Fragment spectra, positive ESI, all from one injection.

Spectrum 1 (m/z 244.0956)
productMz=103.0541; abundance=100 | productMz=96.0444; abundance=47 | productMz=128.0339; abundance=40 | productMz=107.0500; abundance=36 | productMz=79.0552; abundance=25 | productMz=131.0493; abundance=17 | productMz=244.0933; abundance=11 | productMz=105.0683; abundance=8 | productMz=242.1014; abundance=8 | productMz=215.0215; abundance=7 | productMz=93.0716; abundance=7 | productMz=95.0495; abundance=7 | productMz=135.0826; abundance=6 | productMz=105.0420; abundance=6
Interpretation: C14H14NO3+; most likely C14H13NO3 as [M+H]+. No structure assigned. Confidence 0.83. Retention 147 s.
Peak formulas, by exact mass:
- m/z 79.0552 C6H7+
- m/z 95.0495 C6H7O+
- m/z 96.0444 C5H6NO+
- m/z 103.0541 C8H7+
- m/z 107.0500 C7H7O+
- m/z 128.0339 C5H6NO3+
- m/z 131.0493 C9H7O+

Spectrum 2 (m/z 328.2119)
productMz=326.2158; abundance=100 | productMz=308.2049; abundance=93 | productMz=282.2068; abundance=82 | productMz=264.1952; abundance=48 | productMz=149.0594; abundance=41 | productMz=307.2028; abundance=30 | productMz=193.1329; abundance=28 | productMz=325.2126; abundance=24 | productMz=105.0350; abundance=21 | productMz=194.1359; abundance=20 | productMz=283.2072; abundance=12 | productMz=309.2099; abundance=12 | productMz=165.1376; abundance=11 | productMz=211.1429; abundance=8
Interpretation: Tentative composition C17H30NO5+. Some main peaks are unassigned, so the spectrum may be mixed. Retention 215 s.

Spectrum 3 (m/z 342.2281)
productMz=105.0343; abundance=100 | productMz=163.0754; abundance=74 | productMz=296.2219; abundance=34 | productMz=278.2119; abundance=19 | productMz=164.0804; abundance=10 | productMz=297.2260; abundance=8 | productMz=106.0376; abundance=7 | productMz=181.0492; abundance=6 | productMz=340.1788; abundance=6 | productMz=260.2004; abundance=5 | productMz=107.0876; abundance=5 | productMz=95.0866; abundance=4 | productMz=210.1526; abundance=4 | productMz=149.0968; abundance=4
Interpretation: Tentative composition C18H32NO5+. Confidence 0.86. Retention 230 s.
Peak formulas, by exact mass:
- m/z 95.0866 C7H11+
- m/z 105.0343 C7H5O+
- m/z 149.0968 C10H13O+
- m/z 163.0754 C10H11O2+
- m/z 181.0492 C9H9O4+
- m/z 260.2004 C17H26NO+ (CH6O4 lost)
- m/z 278.2119 C17H28NO2+ (CH2O2 + H2O lost)
- m/z 296.2219 C17H30NO3+ (CH2O2 lost)

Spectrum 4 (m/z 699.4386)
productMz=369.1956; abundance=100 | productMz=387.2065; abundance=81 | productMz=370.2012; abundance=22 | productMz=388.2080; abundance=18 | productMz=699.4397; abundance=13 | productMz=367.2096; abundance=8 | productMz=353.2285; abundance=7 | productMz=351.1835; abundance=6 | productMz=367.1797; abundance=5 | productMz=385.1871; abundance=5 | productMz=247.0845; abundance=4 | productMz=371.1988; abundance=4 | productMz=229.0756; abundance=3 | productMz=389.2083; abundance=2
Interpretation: No annotation. Retention 284 s.

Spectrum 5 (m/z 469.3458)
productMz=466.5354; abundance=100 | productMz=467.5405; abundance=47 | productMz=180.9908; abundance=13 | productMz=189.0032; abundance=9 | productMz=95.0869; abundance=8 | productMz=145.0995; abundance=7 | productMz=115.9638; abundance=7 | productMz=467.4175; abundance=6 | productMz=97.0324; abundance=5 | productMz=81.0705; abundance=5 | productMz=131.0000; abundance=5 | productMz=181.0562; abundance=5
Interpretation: Low-mass fragments fit 95.0869 C7H11+, 81.0705 C6H9+. Retention 687 s.

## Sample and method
Organism: Homo sapiens
Instrument: maXis
Preparation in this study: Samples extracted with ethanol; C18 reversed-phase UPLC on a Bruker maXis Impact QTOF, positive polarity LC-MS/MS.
Run details: material: oral cavity swab; clinical group: healthy late preterm infant; method: C18 RP-UPLC maXis Impact positive mode
